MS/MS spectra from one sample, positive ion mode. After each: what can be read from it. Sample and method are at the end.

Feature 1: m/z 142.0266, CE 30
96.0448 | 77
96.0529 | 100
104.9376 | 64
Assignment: Best ion formula, uncertain: C2H9NO4P+. Much of the strong signal is not assigned to this ion. Retention time: 9.2 min.

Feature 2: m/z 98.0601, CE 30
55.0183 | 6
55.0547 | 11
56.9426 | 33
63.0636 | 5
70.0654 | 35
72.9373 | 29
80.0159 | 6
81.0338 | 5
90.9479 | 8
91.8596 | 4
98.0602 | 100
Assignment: Composition C5H8NO+; not identified further. A better scan would help confirm this. Retention time: 11.1 min.

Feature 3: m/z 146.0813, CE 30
55.0546 | 19 <C4H7+ loss of C2H5NO3>
58.0652 | 3
61.0108 | 17
61.9382 | 2
65.0056 | 5
72.0809 | 100 <C4H10N+ loss of C2H2O3>
75.0917 | 3
82.0651 | 21 <C5H8N+ loss of CH2O2 + H2O>
84.0808 | 4
87.0262 | 15
98.0600 | 11 <C5H8NO+ loss of CH4O2>
101.0419 | 18
112.1120 | 29
129.0365 | 4
129.1384 | 15
Assignment: Likely formula C6H11NO3 ([M+H]+, ion C6H12NO3+). Class: Carboxylic acids and derivatives. The spectrum may be mixed. Retention time: 11.8 min.
Candidates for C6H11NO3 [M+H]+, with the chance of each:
  2-formamido-3-methylbutanoic acid, CC(C)C(NC=O)C(=O)O: 0.07
  3-amino-4-methyl-2-oxopentanoic acid, CC(C)C(N)C(=O)C(=O)O: 0.05
  N-Isobutyrylglycine, CC(C)C(=O)NCC(=O)O: 0.04
  other: 0.84

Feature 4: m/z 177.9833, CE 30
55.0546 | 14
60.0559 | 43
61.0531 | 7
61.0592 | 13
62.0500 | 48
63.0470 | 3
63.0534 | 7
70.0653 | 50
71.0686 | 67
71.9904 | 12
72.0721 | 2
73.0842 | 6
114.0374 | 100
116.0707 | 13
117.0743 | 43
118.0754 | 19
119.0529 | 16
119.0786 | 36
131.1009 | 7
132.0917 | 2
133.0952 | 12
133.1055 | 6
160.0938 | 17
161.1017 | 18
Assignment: No annotation. Retention time: 9.4 min.

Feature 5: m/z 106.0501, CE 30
60.0447 | 100 <C2H6NO+ loss of CH2O2>
64.9273 | 7
88.0394 | 13 <C3H6NO2+ loss of H2O>
106.0498 | 3 <C3H8NO3+ (precursor)>
Assignment: [M+H]+ of C3H7NO3; best candidate, uncertain: SERINE, NC(CO)C(=O)O. Class: Carboxylic acids and derivatives. Retention time: 9.9 min.
Candidates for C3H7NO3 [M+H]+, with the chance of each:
  SERINE, NC(CO)C(=O)O: 0.62
  other: 0.38

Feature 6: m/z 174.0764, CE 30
82.0652 | 9 <C5H8N+ loss of C2H4O4>
128.0707 | 100 <C6H10NO2+ loss of CH2O2>
174.0762 | 13 <C7H12NO4+ (precursor)>
Assignment: Likely formula C7H11NO4 ([M+H]+, ion C7H12NO4+). Class: Carboxylic acids and derivatives. Retention time: 9.2 min.

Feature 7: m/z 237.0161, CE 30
55.0546 | 5 <C4H7+>
65.0388 | 9 <C5H5+>
83.0492 | 34 <C5H7O+>
93.0336 | 56 <C6H5O+>
97.0286 | 2
98.9841 | 7 <H4O4P+>
111.0442 | 32 <C6H7O2+>
121.0286 | 50 <C7H5O2+>
139.0391 | 100 <C7H7O3+ loss of H3PO4>
163.0151 | 3
191.0105 | 31 <C6H8O5P+ loss of CH2O2>
219.0055 | 80 <C7H8O6P+ loss of H2O>
220.0497 | 2
237.0159 | 6 <C7H10O7P+ (precursor)>
Assignment: Likely formula C7H9O7P ([M+H]+, ion C7H10O7P+). Retention time: 9.6 min.

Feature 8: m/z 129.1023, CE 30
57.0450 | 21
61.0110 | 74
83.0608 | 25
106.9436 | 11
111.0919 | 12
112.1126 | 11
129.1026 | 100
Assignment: Likely formula C6H12N2O ([M+H]+, ion C6H13N2O+). The spectrum may be mixed. Retention time: 13.6 min.

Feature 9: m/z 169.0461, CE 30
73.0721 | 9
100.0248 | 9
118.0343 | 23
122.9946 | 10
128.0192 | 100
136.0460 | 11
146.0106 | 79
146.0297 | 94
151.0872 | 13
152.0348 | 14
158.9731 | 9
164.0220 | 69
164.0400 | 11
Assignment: Likely magnesium adduct ion: MgC5H9N2O3+. Retention time: 10.0 min.

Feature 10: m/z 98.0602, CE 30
55.0545 | 13 <C4H7+ loss of HNCO>
70.0650 | 34 <C4H8N+ loss of CO>
74.9595 | 8
98.0603 | 100 <C5H8NO+ (precursor)>
Assignment: Likely formula C5H7NO ([M+H]+, ion C5H8NO+). Retention time: 13.1 min.
Candidates, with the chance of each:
  Proline, O=C(O)C1CCCN1 as [M+H-H2O]+: 0.08
  3-prop-2-enylaziridin-2-one, C=CCC1NC1=O as [M+H]+: 0.03
  other: 0.89

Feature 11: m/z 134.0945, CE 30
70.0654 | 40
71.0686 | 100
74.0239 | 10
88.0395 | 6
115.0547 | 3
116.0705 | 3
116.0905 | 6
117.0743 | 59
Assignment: Fragments with one fitting formula: 88.0395 C3H6NO2+, 74.0239 C2H4NO2+, 70.0654 C4H8N+. Often a marker: 70.0654 (proline immonium); isomers are possible. The spectrum may be mixed. Retention time: 9.6 min.

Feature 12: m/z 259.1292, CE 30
72.0806 | 17 <C4H10N+>
81.0335 | 15 <C5H5O+>
97.0286 | 100 <C5H5O2+>
104.1071 | 30 <C5H14NO+>
105.1105 | 79
109.0285 | 21 <C6H5O2+>
211.0708 | 19 <C9H11N2O4+ loss of C2H8O>
231.0761 | 24
Assignment: Best ion formula, uncertain: C11H19N2O5+. Retention time: 9.4 min.

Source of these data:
Organism: Arabidopsis thaliana
Mass spectrometer: Thermo Q Exactive HF hybrid Orbitrap
Material: plant tissue
Method: HILIC amide, positive mode
Data set: Arabidopsis Nit1 knockout metabolomics
Accession: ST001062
